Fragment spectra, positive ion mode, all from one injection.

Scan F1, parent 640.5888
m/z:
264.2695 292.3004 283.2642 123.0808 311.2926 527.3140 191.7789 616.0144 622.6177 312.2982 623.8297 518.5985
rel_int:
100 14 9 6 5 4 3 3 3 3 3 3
A weak lead: Cer 39:1;O4, C39H77NO5, [M+H]+. This scan alone may not settle the call. Confidence 0.54. RT = 1473 s.
Peak formulas, by exact mass: 292.3004 = C20H38N+; 283.2642 = C18H35O2+; 264.2695 = C18H34N+; 123.0808 = C8H11O+

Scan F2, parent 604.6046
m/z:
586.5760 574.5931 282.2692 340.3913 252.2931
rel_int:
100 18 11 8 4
Ion formula C40H78NO2+; adduct and structure open. This scan alone may not settle the call. Much of the strong signal is not assigned to this ion. RT = 1480 s

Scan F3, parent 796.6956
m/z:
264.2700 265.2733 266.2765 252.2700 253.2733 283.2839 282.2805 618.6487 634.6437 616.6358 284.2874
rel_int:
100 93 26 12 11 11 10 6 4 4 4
Ion formula C48H92NO7+; adduct and structure open. What was isolated is the M+2 isotope of that ion. RT = 1476 s

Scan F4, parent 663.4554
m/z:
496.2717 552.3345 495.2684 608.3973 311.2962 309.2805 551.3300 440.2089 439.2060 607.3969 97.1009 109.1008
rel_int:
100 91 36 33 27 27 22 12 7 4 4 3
Likely Tris(2,4-di-tert-butylphenyl)phosphate, CC(C)(C)c1ccc(OP(=O)(Oc2ccc(C(C)(C)C)cc2C(C)(C)C)Oc2ccc(C(C)(C)C)cc2C(C)(C)C)c(C(C)(C)C)c1 (C42H63O4P, [M+H]+). RT = 1480 s

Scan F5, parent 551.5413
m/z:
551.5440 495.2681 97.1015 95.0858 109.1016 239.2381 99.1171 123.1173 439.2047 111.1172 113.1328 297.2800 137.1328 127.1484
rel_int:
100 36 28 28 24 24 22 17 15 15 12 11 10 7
By mass alone: 137.1328 C10H17+, 127.1484 C9H19+, 123.1173 C9H15+, 113.1328 C8H17+, 111.1172 C8H15+, 109.1016 C8H13+, 99.1171 C7H15+, 97.1015 C7H13+, 95.0858 C7H11+. Formula: undetermined. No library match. RT = 1480 s

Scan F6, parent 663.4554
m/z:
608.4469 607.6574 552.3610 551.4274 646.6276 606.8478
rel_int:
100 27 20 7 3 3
Ion formula C42H64O4P+; adduct and structure open. This scan alone may not settle the call. Much of the strong signal is not assigned to this ion. RT = 1480 s

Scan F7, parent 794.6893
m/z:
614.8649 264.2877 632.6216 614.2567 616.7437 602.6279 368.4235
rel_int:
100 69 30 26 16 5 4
Ion formula C48H92NO7+; adduct and structure open. This scan alone may not settle the call. Much of the strong signal is not assigned to this ion. RT = 1475 s

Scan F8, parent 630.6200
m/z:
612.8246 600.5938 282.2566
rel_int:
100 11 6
Reads as inorganic or metal-containing ion. This scan alone may not settle the call. Confidence 0.78. RT = 1476 s

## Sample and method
Species: Homo sapiens
Instrument: LTQ Orbitrap Velos
Time: 24 h
Strain: HEK293T-ACE2
Treatment: mock infection
Material: cells
Project: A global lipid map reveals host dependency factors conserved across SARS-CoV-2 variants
